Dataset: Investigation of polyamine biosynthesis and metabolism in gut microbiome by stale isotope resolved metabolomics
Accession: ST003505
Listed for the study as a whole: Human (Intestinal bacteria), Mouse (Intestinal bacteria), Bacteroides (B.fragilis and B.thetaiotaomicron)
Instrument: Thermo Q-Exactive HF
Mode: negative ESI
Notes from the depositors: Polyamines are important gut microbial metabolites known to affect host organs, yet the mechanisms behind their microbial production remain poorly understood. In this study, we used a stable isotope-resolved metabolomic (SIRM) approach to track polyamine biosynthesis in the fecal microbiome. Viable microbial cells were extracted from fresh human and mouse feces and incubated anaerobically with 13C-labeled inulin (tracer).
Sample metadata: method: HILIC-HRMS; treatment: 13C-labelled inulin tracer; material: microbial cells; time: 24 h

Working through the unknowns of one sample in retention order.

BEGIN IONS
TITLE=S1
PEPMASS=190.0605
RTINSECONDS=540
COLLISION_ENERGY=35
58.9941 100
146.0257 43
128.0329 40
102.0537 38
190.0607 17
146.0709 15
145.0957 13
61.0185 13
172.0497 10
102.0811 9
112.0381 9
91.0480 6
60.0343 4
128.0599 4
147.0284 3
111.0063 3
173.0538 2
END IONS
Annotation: No formula scored well. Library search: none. The spectrum may be mixed.

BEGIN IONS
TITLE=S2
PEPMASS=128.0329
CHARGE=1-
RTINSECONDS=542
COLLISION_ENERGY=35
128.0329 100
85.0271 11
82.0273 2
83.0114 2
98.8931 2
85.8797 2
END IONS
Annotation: Precursor loses HNCO to 85.0271, CH3NO to 83.0114, CH2O2 to 82.0273. No formula scored well. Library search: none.

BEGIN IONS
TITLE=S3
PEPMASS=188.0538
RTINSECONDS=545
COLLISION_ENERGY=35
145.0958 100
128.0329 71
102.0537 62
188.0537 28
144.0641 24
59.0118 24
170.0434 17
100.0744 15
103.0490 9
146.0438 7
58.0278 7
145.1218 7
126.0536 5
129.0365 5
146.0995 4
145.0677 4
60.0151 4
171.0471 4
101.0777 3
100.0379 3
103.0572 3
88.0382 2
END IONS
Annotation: Precursor loses CO2 to 144.0641, C2H4O2 to 128.0329, C3H2O3 to 102.0537, C5H7NO3 to 59.0118. No formula scored well. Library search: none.

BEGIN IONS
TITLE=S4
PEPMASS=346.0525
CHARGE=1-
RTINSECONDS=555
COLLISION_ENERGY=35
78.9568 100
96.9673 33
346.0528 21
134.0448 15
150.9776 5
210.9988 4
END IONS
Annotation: Reads as inorganic or metal-containing ion. Confidence 0.80.

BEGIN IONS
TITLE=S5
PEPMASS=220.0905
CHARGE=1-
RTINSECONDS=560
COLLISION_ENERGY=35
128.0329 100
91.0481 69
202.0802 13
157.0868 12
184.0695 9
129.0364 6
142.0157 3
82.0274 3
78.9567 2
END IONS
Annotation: Precursor loses H2O to 202.0802, C5H7NO3 to 91.0481. No formula scored well. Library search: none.

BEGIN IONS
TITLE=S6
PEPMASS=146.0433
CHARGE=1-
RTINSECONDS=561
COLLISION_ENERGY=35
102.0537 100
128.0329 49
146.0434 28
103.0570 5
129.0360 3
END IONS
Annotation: Precursor loses H2O to 128.0329, CO2 to 102.0537. No formula scored well. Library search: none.

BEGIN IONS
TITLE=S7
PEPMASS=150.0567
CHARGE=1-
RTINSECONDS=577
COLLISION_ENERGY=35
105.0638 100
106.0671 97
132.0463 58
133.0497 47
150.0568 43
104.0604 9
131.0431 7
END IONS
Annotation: Precursor loses H2O to 132.0463, CO2 to 106.0671. By mass alone: 106.0671 C7H8N-. No formula scored well. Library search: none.

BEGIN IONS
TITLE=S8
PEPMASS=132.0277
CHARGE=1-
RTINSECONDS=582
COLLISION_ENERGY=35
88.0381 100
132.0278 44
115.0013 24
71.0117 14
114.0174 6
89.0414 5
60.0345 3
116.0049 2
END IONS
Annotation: Precursor loses NH3 to 115.0013, CO2 to 88.0381. No formula scored well. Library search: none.

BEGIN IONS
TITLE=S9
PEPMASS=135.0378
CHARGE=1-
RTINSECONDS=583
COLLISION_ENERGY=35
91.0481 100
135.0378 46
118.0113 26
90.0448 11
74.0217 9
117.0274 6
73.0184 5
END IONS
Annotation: Precursor loses NH3 to 118.0113, CO2 to 91.0481. No formula scored well. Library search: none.

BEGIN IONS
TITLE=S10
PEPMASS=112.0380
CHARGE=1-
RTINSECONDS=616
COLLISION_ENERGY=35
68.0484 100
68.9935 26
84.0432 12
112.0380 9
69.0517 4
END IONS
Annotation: Precursor loses CO to 84.0432, CO2 to 68.0484. No formula scored well. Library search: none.

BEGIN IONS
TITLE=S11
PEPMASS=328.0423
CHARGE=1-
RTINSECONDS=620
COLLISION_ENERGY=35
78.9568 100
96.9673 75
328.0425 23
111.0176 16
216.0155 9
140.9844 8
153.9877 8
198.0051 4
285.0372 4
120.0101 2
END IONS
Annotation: Reads as inorganic or metal-containing ion. Confidence 0.65.

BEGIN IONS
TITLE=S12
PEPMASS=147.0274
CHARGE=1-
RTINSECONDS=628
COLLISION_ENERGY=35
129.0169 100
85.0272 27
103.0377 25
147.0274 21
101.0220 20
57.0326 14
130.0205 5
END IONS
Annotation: Precursor loses H2O to 129.0169, CO2 to 103.0377, CH2O2 to 101.0220. No formula scored well. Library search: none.

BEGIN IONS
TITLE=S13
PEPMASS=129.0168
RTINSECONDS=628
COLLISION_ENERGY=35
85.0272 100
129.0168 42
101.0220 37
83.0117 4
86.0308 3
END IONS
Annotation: Precursor loses CO to 101.0220, CO2 to 85.0272. Formula candidates: C3H4F3O2- (76% of fragment height). The first would be C3H5F3O2 as [M-H]-. Assuming C3H4F3O2-: fragments: 101.0220 C2H4F3O-, 85.0272 C2H4F3-. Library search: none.

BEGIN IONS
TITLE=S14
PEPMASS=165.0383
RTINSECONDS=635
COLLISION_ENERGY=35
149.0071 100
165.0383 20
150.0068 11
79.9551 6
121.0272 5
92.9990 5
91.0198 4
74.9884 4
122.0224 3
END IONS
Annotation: Formula candidates: C9H9OS- (46% of fragment height). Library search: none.

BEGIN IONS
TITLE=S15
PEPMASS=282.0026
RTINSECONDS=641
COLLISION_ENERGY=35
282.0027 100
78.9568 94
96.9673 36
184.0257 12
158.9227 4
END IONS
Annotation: Reads as inorganic or metal-containing ion. Confidence 0.80.

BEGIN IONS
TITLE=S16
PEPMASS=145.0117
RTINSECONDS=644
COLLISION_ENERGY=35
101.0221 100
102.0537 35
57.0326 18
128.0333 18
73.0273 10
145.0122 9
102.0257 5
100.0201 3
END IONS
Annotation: C5H5O5-; most likely C5H6O5 as [M-H]-. No structure assigned.

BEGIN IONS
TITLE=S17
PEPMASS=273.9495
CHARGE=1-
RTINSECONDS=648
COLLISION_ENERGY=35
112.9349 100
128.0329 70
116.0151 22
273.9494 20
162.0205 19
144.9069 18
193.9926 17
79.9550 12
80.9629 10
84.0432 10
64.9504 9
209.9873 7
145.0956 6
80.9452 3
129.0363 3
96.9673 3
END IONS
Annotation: Precursor loses SO3 to 193.9926, C5H7NO3 to 144.9069. No formula scored well. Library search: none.

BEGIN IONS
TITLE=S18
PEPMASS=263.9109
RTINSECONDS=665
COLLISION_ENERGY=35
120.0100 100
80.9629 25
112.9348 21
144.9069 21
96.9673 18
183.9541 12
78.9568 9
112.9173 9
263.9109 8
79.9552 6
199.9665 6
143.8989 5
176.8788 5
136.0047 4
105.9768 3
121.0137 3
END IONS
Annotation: Reads as inorganic or metal-containing ion. Confidence 0.80.

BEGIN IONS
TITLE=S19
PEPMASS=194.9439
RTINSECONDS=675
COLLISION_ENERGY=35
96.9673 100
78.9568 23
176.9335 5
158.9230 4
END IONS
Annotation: Reads as inorganic or metal-containing ion. Confidence 0.80.
